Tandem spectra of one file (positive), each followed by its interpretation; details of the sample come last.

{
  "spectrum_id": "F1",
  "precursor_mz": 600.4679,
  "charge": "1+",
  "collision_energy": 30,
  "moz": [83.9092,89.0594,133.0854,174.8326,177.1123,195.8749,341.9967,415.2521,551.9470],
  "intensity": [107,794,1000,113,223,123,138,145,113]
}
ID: [M+NH4]+ of C30H62O10; a weak lead is Polidocanol, CCCCCCCCCCCCOCCOCCOCCOCCOCCOCCOCCOCCOCCO or something close to it. Class: Organooxygen compounds. Retention time: 1309 s.
Peak assignments: 89.0594 = C4H9O2+ | 133.0854 = C6H13O3+ | 177.1123 = C8H17O4+ | 415.2521 = C18H39O10+
Chance of each structure for C30H62O10 [M+NH4]+: 70% Polidocanol, CCCCCCCCCCCCOCCOCCOCCOCCOCCOCCOCCOCCOCCO | 30% something else

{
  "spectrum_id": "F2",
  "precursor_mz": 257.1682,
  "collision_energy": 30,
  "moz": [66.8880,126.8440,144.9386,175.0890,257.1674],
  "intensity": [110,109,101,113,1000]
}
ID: Composition C13H25N2OS+; not identified further. A better scan would help confirm this. Retention time: 1309 s.

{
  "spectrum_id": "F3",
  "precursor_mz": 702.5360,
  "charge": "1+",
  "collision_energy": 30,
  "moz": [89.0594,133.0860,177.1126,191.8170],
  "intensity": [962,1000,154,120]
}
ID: Ion C35H76NO12+, likely [M+NH4]+ of C35H72O12; structure open. Class: Organooxygen compounds. Retention time: 1309 s.
Peak assignments: 89.0594 = C4H9O2+ | 133.0860 = C6H13O3+ | 177.1126 = C8H17O4+
Chance of each structure for C35H72O12 [M+NH4]+: 49% CCCCCCCCCCCCCOCCOCCOCCOCCOCCOCCOCCOCCOCCOCCOCCO | 3% CC(C)CCCCCCCCCCOCCOCCOCCOCCOCCOCCOCCOCCOCCOCCOCCO | 48% something else

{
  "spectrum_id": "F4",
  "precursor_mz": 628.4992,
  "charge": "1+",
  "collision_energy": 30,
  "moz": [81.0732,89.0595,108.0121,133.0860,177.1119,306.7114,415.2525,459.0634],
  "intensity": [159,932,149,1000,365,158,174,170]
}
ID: [M+NH4]+ of C32H66O10; a weak lead is CCCCCCCCCCCCCCOCCOCCOCCOCCOCCOCCOCCOCCOCCO or something close to it. Class: Organooxygen compounds. Retention time: 1309 s.
Peak assignments: 89.0595 = C4H9O2+ | 133.0860 = C6H13O3+ | 177.1119 = C8H17O4+ | 415.2525 = C18H39O10+
Chance of each structure for C32H66O10 [M+NH4]+: 64% CCCCCCCCCCCCCCOCCOCCOCCOCCOCCOCCOCCOCCOCCO | 36% something else

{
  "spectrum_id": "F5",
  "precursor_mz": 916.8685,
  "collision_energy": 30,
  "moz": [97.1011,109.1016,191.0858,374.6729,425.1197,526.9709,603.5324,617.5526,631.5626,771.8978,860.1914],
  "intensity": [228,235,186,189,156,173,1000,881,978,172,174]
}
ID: Tentative composition C59H114NO5+. The spectrum may be mixed. Retention time: 1309 s.

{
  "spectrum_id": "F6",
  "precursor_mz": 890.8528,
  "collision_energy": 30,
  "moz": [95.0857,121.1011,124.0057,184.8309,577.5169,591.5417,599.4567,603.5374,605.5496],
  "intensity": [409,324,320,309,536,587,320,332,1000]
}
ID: Tentative composition C57H112NO5+. A better scan would help confirm this. The spectrum may be mixed. Retention time: 1309 s.
Peak assignments: 95.0857 = C7H11+ | 121.1011 = C9H13+ | 577.5169 = C37H69O4+ | 605.5496 = C39H73O4+

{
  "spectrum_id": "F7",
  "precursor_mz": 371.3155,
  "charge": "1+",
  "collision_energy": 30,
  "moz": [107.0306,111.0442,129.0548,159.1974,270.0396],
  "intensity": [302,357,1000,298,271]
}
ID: Tentative composition C22H43O4+. Retention time: 1309 s.
Peak assignments: 111.0442 = C6H7O2+ | 129.0548 = C6H9O3+

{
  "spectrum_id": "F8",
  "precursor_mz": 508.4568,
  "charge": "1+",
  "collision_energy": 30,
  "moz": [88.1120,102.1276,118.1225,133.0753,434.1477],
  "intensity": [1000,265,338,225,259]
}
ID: Fragments with one fitting formula: 133.0753 C8H9N2+, 118.1225 C6H16NO+, 102.1276 C6H16N+, 88.1120 C5H14N+. Retention time: 1309 s.

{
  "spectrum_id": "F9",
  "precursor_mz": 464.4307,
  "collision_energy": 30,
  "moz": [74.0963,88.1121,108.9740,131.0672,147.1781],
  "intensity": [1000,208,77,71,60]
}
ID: Fragments with one fitting formula: 88.1121 C5H14N+, 74.0963 C4H12N+. The spectrum may be mixed. Retention time: 1309 s.

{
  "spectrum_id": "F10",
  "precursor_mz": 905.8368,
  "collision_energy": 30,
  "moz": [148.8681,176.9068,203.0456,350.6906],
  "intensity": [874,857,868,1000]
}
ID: Tentative composition C57H110NO6+. What was isolated is the M+1 isotope of that ion. The spectrum may be mixed. Retention time: 1309 s.

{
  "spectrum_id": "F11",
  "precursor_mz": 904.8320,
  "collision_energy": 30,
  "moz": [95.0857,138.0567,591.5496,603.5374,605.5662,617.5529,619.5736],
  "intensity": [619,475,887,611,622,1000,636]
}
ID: Tentative composition C57H110NO6+. The spectrum may be mixed. Retention time: 1309 s.

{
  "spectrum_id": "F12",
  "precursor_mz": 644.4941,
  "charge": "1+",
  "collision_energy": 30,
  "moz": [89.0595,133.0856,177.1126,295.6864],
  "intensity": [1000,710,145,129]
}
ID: [M+NH4]+ of C32H66O11; a weak lead is CCCCCCCCCCCCOCCOCCOCCOCCOCCOCCOCCOCCOCCOCCO or something close to it. Class: Organooxygen compounds. Retention time: 1310 s.
Peak assignments: 89.0595 = C4H9O2+ | 133.0856 = C6H13O3+ | 177.1126 = C8H17O4+
Chance of each structure for C32H66O11 [M+NH4]+: 59% CCCCCCCCCCCCOCCOCCOCCOCCOCCOCCOCCOCCOCCOCCO | 4% CCCCCCCCCCCCC(O)COCCOCCOCCOCCOCCOCCOCCOCCOCCO | 37% something else

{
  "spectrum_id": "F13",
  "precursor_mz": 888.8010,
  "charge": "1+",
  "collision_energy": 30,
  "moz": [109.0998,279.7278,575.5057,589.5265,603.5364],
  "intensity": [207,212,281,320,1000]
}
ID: Composition C56H106NO6+; not identified further. Retention time: 1310 s.

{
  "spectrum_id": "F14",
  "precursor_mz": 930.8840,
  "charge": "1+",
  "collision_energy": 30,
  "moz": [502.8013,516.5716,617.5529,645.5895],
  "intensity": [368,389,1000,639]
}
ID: Tentative composition C60H116NO5+. A better scan would help confirm this. Retention time: 1310 s.

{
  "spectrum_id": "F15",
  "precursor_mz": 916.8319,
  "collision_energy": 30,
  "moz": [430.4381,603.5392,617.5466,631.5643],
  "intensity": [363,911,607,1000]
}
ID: Ion C58H110NO6+, likely [M+NH4]+ of C58H106O6; structure open. Retention time: 1310 s.

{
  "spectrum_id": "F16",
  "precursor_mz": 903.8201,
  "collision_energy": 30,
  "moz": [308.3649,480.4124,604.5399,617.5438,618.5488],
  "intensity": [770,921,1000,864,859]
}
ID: Composition C57H108NO6+; not identified further. What was isolated is the M+1 isotope of that ion. Retention time: 1310 s.

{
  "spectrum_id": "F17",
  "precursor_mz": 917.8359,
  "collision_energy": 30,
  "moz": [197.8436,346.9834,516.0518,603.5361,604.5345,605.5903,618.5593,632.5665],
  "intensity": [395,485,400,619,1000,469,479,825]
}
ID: Tentative composition C58H110NO6+. What was isolated is the M+1 isotope of that ion. Retention time: 1310 s.

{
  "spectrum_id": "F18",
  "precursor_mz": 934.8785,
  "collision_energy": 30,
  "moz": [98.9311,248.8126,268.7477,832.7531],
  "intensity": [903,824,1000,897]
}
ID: Tentative composition C59H116NO6+. A better scan would help confirm this. Much of the strong signal is not assigned to this ion. Retention time: 1310 s.

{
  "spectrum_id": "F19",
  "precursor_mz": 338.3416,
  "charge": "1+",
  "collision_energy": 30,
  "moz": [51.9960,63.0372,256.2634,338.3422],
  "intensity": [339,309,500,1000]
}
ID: Tentative composition C22H44NO+. Retention time: 1310 s.

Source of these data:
Source: Caenorhabditis elegans
Acquired on: Thermo Orbitrap ID-X Tribrid
Method: positive mode lipidomics, C18
Material: whole worms (day 1 adults)
Time: day 1 adult
Genotype: osm-8(dr170) mutant
Medium: NGM plates with OP50, 51 mM NaCl
Sample: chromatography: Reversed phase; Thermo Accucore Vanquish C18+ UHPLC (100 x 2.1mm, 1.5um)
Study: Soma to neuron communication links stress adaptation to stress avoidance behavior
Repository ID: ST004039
